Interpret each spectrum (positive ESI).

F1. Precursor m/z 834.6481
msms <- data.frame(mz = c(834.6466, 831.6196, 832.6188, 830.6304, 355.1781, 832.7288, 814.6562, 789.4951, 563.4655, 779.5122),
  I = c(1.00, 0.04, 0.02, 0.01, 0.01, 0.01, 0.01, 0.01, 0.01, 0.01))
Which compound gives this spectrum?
Ion formula probably C47H89NNaO9+. This ion alone may not settle the call. Elutes at 11.2 min.

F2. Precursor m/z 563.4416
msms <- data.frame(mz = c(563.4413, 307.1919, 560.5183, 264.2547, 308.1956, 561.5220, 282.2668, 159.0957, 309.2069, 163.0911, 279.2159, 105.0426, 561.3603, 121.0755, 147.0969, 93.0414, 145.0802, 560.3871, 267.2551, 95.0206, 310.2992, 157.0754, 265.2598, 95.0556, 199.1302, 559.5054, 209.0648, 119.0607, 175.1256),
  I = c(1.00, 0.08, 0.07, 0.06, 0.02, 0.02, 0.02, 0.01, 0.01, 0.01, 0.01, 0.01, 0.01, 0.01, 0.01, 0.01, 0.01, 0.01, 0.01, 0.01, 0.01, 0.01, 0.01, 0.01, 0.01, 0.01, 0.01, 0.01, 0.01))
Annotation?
By mass alone: 119.0607 C7H7N2+. Elutes at 11.3 min.

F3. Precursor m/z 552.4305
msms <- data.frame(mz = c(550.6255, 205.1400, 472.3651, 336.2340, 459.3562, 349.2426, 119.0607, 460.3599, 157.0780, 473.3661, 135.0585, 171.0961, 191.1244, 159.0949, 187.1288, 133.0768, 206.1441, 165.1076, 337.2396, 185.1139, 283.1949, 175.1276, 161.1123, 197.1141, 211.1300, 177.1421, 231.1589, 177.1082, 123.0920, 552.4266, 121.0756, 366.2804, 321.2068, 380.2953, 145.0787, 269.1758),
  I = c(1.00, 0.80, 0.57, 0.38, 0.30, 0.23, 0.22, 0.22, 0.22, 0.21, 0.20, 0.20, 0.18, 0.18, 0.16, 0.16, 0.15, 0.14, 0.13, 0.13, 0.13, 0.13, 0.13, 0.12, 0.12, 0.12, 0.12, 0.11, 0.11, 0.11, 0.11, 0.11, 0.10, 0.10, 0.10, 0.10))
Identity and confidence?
By mass alone: 123.0920 C7H11N2+, 119.0607 C7H7N2+. Elutes at 11.3 min.

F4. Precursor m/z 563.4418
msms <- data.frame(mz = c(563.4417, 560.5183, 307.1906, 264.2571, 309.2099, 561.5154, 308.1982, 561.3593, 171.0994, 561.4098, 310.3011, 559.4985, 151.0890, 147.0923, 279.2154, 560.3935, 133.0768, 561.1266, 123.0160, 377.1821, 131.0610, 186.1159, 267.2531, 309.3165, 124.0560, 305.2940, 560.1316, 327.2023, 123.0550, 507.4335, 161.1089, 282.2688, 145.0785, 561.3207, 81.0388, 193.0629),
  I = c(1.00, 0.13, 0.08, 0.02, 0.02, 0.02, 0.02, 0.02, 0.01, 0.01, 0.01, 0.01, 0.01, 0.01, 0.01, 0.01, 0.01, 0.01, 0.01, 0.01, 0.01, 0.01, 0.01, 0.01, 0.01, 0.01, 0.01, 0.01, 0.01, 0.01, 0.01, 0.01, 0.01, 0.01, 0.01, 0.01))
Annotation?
By mass alone: 123.0550 C6H7N2O+. Elutes at 11.3 min.

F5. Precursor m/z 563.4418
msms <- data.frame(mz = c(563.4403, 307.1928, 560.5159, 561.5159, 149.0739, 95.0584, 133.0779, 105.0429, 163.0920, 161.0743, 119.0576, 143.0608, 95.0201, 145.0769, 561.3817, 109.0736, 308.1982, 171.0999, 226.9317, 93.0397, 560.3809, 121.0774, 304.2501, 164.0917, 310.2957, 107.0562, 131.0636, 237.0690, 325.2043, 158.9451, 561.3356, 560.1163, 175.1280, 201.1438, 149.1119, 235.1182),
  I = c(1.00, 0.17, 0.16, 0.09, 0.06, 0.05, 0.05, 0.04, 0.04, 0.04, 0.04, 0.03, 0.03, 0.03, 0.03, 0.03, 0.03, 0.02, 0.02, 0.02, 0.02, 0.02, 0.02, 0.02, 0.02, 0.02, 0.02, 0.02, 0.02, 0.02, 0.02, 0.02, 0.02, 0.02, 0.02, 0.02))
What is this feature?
By mass alone: 164.0917 C6H14NO4+, 143.0608 C9H7N2+. Elutes at 11.6 min.

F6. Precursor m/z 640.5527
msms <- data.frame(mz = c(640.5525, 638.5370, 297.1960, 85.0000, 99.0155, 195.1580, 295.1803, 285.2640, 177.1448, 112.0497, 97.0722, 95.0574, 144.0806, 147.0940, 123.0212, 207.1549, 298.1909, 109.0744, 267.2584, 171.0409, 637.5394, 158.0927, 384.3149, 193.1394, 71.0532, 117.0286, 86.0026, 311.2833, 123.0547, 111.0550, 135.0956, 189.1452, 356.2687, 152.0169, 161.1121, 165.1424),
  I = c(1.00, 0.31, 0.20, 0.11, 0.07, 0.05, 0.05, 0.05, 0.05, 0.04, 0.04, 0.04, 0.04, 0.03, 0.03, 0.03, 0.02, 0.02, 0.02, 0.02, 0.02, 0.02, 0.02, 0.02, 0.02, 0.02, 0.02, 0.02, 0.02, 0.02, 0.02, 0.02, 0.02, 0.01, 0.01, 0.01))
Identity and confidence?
By mass alone: 158.0927 C6H12N3O2+, 144.0806 C10H10N+, 111.0550 C5H7N2O+. Elutes at 11.9 min.

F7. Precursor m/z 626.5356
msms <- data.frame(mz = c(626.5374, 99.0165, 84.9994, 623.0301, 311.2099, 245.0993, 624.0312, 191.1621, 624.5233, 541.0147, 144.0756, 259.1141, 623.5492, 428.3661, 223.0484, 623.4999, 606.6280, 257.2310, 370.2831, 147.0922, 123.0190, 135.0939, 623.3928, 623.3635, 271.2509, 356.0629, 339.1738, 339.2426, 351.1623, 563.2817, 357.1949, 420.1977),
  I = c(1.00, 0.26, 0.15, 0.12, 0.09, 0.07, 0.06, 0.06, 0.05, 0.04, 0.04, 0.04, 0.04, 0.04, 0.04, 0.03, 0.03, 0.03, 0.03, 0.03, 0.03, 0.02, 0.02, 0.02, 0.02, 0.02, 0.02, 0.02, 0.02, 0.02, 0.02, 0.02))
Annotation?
By mass alone: 147.0922 C9H11N2+, 123.0190 C5H3N2O2+. Elutes at 11.9 min.

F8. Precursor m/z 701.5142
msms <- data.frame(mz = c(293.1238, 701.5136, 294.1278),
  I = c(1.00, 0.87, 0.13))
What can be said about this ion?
Ranked ion formulas (unconfirmed): C38H73N2O7S+ (91% of fragment height). Elutes at 12.0 min.

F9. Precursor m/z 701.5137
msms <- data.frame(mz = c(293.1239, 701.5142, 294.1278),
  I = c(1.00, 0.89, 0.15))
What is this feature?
Ranked ion formulas (unconfirmed): C38H73N2O7S+ (91% of fragment height). Elutes at 12.0 min.

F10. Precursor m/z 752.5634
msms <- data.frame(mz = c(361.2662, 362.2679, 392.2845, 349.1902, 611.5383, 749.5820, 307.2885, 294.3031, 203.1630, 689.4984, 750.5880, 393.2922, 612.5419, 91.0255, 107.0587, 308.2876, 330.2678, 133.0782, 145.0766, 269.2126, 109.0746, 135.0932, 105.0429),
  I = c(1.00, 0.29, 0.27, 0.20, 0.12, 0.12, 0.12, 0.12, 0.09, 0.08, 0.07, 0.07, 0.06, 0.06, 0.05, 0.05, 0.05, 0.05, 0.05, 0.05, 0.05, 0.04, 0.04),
  assignment = c(NA, NA, NA, NA, "C41H71O3+", NA, NA, NA, NA, NA, NA, NA, NA, NA, NA, NA, NA, NA, NA, NA, NA, NA, NA))
What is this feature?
Ion formula probably C43H79NO7P+. This scan alone may not settle the call. Elutes at 12.1 min.

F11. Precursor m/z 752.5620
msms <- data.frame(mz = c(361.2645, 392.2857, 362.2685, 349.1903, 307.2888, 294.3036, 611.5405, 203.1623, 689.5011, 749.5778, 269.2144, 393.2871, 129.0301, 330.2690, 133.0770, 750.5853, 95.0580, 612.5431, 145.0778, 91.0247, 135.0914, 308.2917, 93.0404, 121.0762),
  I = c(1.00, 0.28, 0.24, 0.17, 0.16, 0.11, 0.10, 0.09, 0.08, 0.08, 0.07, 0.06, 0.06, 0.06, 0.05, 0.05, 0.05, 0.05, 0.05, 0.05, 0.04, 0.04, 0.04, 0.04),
  assignment = c(NA, NA, NA, NA, NA, NA, "C41H71O3+", NA, NA, NA, NA, NA, NA, NA, NA, NA, NA, NA, NA, NA, NA, NA, NA, NA))
What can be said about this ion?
The ion is C43H79NO7P+. This scan alone may not settle the call. Elutes at 12.1 min.

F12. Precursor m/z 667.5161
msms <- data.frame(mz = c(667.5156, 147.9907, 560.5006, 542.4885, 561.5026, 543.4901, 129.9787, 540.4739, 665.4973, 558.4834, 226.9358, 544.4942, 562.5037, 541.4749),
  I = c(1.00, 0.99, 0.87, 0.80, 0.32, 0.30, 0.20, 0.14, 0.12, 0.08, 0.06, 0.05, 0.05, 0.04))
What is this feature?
Ranked ion formulas (unconfirmed): C36H73N2NaO5P+ (81% of fragment height). Elutes at 12.2 min.

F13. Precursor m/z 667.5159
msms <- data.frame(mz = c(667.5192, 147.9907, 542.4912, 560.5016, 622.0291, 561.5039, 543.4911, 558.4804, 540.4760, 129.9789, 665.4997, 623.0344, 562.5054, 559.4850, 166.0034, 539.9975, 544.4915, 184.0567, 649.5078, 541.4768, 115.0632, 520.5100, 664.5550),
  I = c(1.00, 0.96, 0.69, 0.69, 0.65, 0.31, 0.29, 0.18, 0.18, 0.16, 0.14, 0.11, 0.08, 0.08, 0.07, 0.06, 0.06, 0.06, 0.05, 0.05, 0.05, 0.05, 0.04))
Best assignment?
Ranked ion formulas (unconfirmed): C36H73N2NaO5P+ (62% of fragment height). Elutes at 12.3 min.

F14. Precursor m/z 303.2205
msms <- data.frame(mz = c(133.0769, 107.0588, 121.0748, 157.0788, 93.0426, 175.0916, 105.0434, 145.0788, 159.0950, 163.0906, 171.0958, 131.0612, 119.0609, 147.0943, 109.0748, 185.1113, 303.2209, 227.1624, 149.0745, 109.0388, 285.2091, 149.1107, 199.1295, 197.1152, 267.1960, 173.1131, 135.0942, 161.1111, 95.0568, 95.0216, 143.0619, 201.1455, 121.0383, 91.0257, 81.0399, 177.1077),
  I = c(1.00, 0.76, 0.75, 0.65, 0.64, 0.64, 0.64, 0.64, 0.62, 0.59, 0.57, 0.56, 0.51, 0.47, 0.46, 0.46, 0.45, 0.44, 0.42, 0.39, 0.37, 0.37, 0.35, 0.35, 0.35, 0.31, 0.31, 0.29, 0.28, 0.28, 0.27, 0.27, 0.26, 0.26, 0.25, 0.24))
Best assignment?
Precursor loses H2O to 285.2091. Elutes at 12.3 min.

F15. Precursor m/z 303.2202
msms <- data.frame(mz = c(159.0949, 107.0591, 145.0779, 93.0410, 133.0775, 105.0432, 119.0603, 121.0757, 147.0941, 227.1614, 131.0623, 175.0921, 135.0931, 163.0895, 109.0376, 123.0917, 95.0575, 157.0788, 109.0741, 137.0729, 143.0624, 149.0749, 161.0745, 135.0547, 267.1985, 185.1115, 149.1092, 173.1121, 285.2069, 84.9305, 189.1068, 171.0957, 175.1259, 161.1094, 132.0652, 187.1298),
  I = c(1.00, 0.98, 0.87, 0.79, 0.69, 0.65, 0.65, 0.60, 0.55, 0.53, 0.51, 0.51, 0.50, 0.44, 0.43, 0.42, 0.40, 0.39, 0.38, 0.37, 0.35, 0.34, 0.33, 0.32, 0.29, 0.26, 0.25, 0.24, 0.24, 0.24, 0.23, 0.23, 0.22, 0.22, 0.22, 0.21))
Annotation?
Precursor loses 2 H2O to 267.1985. Elutes at 12.3 min.

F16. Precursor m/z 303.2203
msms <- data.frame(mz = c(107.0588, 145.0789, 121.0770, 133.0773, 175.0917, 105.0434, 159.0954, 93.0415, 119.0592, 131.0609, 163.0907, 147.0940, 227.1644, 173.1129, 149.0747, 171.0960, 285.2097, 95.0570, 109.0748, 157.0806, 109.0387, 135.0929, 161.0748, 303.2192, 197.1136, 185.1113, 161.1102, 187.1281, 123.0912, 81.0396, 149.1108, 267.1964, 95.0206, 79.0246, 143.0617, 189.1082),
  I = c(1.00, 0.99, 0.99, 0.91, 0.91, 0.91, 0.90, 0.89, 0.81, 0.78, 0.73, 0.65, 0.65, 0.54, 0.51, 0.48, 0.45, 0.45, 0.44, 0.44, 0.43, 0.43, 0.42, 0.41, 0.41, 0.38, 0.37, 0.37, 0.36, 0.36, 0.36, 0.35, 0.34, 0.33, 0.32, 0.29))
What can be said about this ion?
Precursor loses H2O to 285.2097. Elutes at 12.4 min.

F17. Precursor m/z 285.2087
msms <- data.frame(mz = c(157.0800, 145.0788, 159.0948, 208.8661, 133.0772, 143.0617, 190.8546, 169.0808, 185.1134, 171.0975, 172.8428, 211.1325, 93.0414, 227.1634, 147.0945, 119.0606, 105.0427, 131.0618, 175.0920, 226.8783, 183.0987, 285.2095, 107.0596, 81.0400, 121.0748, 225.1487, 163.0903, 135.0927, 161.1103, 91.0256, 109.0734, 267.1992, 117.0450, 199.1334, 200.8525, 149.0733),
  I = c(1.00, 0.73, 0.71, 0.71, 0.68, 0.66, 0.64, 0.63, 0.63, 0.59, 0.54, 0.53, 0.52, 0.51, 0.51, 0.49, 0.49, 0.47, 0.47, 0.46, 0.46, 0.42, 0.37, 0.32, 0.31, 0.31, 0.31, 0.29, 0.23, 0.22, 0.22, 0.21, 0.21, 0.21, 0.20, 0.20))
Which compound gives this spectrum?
By mass alone: 119.0606 C7H7N2+, 117.0450 C7H5N2+. Elutes at 12.4 min.

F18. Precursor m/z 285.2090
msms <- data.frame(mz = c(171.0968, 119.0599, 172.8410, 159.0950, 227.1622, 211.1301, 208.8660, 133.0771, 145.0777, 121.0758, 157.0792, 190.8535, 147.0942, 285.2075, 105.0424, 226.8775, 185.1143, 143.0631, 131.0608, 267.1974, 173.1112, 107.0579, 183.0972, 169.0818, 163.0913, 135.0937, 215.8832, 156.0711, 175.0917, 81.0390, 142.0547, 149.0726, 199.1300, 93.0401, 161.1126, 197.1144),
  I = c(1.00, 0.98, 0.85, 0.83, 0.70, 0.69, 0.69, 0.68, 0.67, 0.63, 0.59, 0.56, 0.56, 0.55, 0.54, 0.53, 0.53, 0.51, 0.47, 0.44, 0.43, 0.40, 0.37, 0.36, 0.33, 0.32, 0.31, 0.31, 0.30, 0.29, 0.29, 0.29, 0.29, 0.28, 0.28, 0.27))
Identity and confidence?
Precursor loses H2O to 267.1974. Elutes at 12.5 min.

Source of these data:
Organism or sample type: Sarcophyton glaucum
Acquired on: maXis
This injection: method: C18 reverse phase, ESI positive, maXis; extract: dichloromethane-methanol (1:1); latitude and longitude as deposited: 7.08 N, 134.26 E; material: soft coral crude extract; strain: S. glaucum clade D; setting: Turtle Cove
Title: Sarcophyton coral samples from Palau
Repository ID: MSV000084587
